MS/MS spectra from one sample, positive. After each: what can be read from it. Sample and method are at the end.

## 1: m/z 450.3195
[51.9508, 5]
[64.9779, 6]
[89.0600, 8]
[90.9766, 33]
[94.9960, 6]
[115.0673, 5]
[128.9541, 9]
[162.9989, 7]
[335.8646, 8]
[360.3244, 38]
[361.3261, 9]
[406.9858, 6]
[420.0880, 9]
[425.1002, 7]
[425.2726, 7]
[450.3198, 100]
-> Tentative composition C24H45NNaO5+. This scan alone may not settle the call. RT 290 s.

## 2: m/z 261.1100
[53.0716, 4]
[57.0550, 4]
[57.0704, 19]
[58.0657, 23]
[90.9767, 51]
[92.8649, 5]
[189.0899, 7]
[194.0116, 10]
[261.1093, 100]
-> Tentative composition C13H18NaO4+. Another ion of the same compound would help confirm this. RT 290 s.

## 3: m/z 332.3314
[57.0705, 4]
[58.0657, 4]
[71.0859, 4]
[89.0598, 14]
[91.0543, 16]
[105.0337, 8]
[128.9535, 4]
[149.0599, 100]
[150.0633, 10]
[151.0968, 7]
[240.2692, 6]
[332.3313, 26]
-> Ion formula C23H42N+; adduct and structure open. Some main peaks are unassigned, so the spectrum may be mixed. RT 291 s.

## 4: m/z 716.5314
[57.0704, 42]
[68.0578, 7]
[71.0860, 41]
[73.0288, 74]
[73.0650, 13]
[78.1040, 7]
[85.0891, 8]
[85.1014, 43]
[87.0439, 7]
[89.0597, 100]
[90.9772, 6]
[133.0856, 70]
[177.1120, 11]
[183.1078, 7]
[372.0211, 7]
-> Formula candidates: C39H74NO10+ (score 0.38, explains 82%). Low-mass fragments fit 89.0597 C4H9O2+, 87.0439 C4H7O2+, 85.1014 C6H13+, 73.0288 C3H5O2+, 71.0860 C5H11+, 57.0704 C4H9+. Often a marker: 89.0597 (polyethylene glycol unit); isomers are possible. RT 292 s.

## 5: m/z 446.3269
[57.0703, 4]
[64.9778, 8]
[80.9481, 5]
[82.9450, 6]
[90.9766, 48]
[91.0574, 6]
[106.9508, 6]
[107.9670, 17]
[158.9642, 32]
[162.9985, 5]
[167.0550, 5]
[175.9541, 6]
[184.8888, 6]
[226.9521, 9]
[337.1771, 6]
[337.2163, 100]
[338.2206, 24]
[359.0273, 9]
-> Ion formula C27H44NO4+; adduct and structure open. This scan alone may not settle the call. Some main peaks are unassigned, so the spectrum may be mixed. RT 293 s.

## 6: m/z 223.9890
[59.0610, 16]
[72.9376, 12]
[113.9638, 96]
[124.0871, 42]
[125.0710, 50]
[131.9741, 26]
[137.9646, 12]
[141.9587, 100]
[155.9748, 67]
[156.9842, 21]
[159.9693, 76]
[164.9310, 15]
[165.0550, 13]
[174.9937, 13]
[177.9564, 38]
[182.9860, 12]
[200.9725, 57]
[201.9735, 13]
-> Likely inorganic or metal-containing ion. RT 294 s.

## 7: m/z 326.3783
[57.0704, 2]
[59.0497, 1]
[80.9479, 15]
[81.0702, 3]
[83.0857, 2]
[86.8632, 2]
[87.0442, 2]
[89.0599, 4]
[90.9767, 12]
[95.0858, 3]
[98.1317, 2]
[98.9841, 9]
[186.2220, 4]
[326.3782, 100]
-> Tentative composition C22H48N+. This scan alone may not settle the call. RT 294 s.

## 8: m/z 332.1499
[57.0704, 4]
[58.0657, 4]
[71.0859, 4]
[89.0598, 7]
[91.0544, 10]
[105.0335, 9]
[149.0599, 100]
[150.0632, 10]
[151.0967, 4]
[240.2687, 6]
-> Tentatively Diethylene glycol dibenzoate, O=C(OCCOCCOC(=O)c1ccccc1)c1ccccc1 (C18H18O5, [M+NH4]+). RT 294 s.
Possible structures for C18H18O5 [M+NH4]+ (probability): Diethylene glycol dibenzoate, O=C(OCCOCCOC(=O)c1ccccc1)c1ccccc1 (0.68) | none of these (0.32)
Fragment ions: 91.0544 C7H7+ | 105.0335 C7H5O+ | 149.0599 C9H9O2+ (C9H13NO3 lost)

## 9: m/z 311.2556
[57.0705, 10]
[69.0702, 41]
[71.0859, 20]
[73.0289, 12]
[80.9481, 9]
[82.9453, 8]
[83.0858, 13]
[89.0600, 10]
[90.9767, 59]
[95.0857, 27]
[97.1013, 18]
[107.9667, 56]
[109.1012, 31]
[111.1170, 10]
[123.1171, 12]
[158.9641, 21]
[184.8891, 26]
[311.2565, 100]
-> Likely formula C17H36O3 ([M+Na]+, ion C17H36NaO3+). Another ion of the same compound would help confirm this. RT 295 s.
Fragment ions: 57.0705 C4H9+ | 69.0702 C5H9+ | 71.0859 C5H11+ | 73.0289 C3H5O2+ | 83.0858 C6H11+ | 95.0857 C7H11+ | 97.1013 C7H13+ | 109.1012 C8H13+ | 111.1170 C8H15+ | 123.1171 C9H15+ (C8H21NaO3 lost) | 311.2565 C17H36NaO3+ (precursor)

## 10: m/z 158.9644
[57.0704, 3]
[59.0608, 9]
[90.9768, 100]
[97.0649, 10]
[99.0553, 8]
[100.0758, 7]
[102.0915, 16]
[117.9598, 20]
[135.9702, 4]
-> No annotation. RT 295 s.

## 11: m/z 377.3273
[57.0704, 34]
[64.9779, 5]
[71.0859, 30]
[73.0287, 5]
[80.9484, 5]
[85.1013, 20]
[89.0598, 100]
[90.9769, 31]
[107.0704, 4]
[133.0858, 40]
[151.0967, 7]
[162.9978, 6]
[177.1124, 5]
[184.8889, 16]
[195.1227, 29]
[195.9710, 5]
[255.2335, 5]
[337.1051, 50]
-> [M+H]+ of C21H44O5; a weak lead is 2-[2-[2-(2-tridecoxyethoxy)ethoxy]ethoxy]ethanol, CCCCCCCCCCCCCOCCOCCOCCOCCO or something close to it. Class: Organooxygen compounds. RT 295 s.
Possible structures for C21H44O5 [M+H]+ (probability): 2-[2-[2-(2-tridecoxyethoxy)ethoxy]ethoxy]ethanol, CCCCCCCCCCCCCOCCOCCOCCOCCO (0.52) | none of these (0.48)
Fragment ions: 57.0704 C4H9+ | 71.0859 C5H11+ | 73.0287 C3H5O2+ | 85.1013 C6H13+ | 151.0967 C6H15O4+ | 195.1227 C8H19O5+ (C13H26 lost)

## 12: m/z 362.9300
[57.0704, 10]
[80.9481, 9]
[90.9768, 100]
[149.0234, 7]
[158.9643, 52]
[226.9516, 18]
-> Likely salt cluster ion: C2H9O10SNa6+. RT 295 s.

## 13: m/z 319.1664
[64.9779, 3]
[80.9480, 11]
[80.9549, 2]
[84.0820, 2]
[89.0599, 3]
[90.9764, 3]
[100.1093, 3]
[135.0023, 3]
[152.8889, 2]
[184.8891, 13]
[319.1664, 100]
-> Low-mass fragments fit 89.0599 C4H9O2+, 84.0820 C5H10N+. Often a marker: 89.0599 (polyethylene glycol unit), 84.0820 (lysine or pipecolate immonium); isomers are possible. RT 296 s.

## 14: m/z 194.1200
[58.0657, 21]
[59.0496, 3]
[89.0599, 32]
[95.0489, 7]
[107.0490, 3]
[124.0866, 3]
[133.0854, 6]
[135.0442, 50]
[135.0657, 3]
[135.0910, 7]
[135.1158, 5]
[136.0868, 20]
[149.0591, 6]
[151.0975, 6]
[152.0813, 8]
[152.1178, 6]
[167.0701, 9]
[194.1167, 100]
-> Likely formula C11H15NO2 ([M+H]+, ion C11H16NO2+). RT 296 s.
Fragment ions: 58.0657 C3H8N+ (C8H8O2 lost) | 59.0496 C3H7O+ (C8H9NO lost) | 95.0489 C6H7O+ (C5H9NO lost) | 107.0490 C7H7O+ (C4H9NO lost) | 135.0442 C8H7O2+ (C3H9N lost) | 135.1158 C10H15+ (CHNO2 lost) | 149.0591 C9H9O2+ (C2H7N lost) | 194.1167 C11H16NO2+ (precursor)

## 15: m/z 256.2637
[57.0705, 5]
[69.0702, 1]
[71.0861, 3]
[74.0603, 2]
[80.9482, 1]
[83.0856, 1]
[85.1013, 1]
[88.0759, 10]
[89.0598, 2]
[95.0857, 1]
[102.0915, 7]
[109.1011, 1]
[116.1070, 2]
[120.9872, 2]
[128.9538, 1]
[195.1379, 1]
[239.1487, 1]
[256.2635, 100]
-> Likely Palmitamide, CCCCCCCCCCCCCCCC(N)=O or a close isomer (C16H33NO, [M+H]+). Class: Fatty Acyls. RT 297 s.
Possible structures for C16H33NO [M+H]+ (probability): Palmitamide, CCCCCCCCCCCCCCCC(N)=O (0.85) | none of these (0.15)
Fragment ions: 57.0705 C4H9+ (C12H25NO lost) | 69.0702 C5H9+ (C11H25NO lost) | 71.0861 C5H11+ (C11H23NO lost) | 74.0603 C3H8NO+ (C13H26 lost) | 83.0856 C6H11+ (C10H23NO lost) | 85.1013 C6H13+ (C10H21NO lost) | 88.0759 C4H10NO+ (C12H24 lost) | 95.0857 C7H11+ (C9H23NO lost) | 102.0915 C5H12NO+ (C11H22 lost) | 109.1011 C8H13+ (C8H21NO lost) | 116.1070 C6H14NO+ (C10H20 lost) | 256.2635 C16H34NO+ (precursor)

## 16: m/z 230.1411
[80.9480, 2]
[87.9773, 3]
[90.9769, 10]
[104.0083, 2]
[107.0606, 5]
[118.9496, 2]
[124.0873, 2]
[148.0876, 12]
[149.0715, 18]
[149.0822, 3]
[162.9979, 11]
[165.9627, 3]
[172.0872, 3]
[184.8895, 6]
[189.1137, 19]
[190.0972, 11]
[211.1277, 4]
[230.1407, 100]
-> Tentative composition C12H16N5+. RT 298 s.

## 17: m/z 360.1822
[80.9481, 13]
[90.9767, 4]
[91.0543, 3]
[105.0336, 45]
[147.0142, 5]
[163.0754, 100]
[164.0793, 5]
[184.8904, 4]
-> Tentatively Di(propylene glycol) dibenzoate, CC(COCC(C)OC(=O)c1ccccc1)OC(=O)c1ccccc1 (C20H22O5, [M+NH4]+). Class: Benzene and substituted derivatives. RT 299 s.
Possible structures for C20H22O5 [M+NH4]+ (probability): Di(propylene glycol) dibenzoate, CC(COCC(C)OC(=O)c1ccccc1)OC(=O)c1ccccc1 (0.61) | 2-(2-benzoyloxypropoxy)propyl benzoate, CC(COC(=O)c1ccccc1)OCC(C)OC(=O)c1ccccc1 (0.14) | 2-(1-benzoyloxypropan-2-yloxy)propyl benzoate, CC(COC(=O)c1ccccc1)OC(C)COC(=O)c1ccccc1 (0.06) | 3-(3-benzoyloxypropoxy)propyl benzoate, O=C(OCCCOCCCOC(=O)c1ccccc1)c1ccccc1 (0.04) | none of these (0.15)
Fragment ions: 105.0336 C7H5O+ | 163.0754 C10H11O2+ (C10H15NO3 lost)

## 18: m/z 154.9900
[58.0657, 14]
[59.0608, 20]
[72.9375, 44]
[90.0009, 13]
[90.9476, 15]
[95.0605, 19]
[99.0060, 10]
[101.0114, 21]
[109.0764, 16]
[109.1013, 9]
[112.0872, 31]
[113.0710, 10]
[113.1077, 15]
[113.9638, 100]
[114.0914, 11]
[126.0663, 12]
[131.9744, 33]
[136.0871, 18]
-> Likely iron adduct ion: FeC4H7N2O+. RT 299 s.

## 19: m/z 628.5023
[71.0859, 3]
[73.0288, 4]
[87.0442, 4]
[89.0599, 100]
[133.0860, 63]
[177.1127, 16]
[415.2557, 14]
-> [M+NH4]+ of C32H66O10; a weak lead is CCCCCCCCCCCCCCOCCOCCOCCOCCOCCOCCOCCOCCOCCO or something close to it. RT 299 s.
Possible structures for C32H66O10 [M+NH4]+ (probability): CCCCCCCCCCCCCCOCCOCCOCCOCCOCCOCCOCCOCCOCCO (0.65) | none of these (0.35)
Fragment ions: 89.0599 C4H9O2+ | 133.0860 C6H13O3+ | 177.1127 C8H17O4+ | 415.2557 C18H39O10+

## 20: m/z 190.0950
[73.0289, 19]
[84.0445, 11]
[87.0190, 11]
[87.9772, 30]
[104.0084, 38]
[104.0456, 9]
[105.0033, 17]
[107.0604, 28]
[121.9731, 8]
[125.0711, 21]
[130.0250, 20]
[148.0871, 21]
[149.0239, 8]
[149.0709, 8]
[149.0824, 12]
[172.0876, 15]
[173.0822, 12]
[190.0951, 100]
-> Low-mass fragments fit 107.0604 C6H7N2+, 84.0445 C4H6NO+. Often a marker: 84.0445 (glutamate or glutamine fragment); isomers are possible. RT 301 s.

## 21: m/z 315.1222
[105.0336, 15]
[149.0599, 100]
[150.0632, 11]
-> Likely Diethylene glycol dibenzoate, O=C(OCCOCCOC(=O)c1ccccc1)c1ccccc1 (C18H18O5, [M+H]+). RT 301 s.
Possible structures for C18H18O5 [M+H]+ (probability): Diethylene glycol dibenzoate, O=C(OCCOCCOC(=O)c1ccccc1)c1ccccc1 (0.84) | none of these (0.16)
Fragment ions: 105.0336 C7H5O+ benzoyl | 149.0599 C9H9O2+ (C9H10O3 lost)

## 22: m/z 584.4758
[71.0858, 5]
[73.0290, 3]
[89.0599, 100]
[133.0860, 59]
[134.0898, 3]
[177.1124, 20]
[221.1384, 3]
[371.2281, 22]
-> [M+NH4]+ of C30H62O9; a weak lead is CCCCCCCCCCCCCCOCCOCCOCCOCCOCCOCCOCCOCCO or something close to it. Class: Organooxygen compounds. RT 302 s.
Possible structures for C30H62O9 [M+NH4]+ (probability): CCCCCCCCCCCCCCOCCOCCOCCOCCOCCOCCOCCOCCO (0.62) | none of these (0.38)
Fragment ions: 71.0858 C5H11+ | 89.0599 C4H9O2+ | 133.0860 C6H13O3+ | 177.1124 C8H17O4+ | 371.2281 C16H35O9+

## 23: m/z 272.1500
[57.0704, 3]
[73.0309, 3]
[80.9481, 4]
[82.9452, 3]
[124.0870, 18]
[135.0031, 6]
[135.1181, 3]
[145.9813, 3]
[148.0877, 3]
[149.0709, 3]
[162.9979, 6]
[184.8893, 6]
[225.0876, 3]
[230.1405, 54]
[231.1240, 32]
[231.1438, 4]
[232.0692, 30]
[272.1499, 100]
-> Tentative composition C14H18N5O+. Another ion of the same compound would help confirm this. RT 303 s.
Fragment ions: 57.0704 C4H9+ | 124.0870 C6H10N3+ (C8H8N2O lost) | 148.0877 C8H10N3+ (C6H8N2O lost) | 149.0709 C8H9N2O+ (C6H9N3 lost) | 230.1405 C12H16N5+ (C2H2O lost) | 231.1240 C12H15N4O+ (C2H3N lost) | 272.1499 C14H18N5O+ (precursor)

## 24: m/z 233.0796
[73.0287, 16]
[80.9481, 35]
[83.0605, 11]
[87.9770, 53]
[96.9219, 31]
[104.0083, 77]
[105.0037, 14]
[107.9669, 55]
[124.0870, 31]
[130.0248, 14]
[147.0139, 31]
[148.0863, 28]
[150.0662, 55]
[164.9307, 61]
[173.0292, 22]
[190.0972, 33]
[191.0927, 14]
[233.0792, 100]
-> Tentative composition C11H14NaO4+. Another ion of the same compound would help confirm this. RT 303 s.

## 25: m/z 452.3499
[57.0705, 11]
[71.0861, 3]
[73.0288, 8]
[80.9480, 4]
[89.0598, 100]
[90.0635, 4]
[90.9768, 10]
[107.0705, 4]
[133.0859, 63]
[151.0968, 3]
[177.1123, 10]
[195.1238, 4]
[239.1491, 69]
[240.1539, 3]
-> Low-mass fragments fit 89.0598 C4H9O2+, 73.0288 C3H5O2+, 57.0705 C4H9+. Often a marker: 89.0598 (polyethylene glycol unit); isomers are possible. RT 303 s.

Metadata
Instrument: Q Exactive
This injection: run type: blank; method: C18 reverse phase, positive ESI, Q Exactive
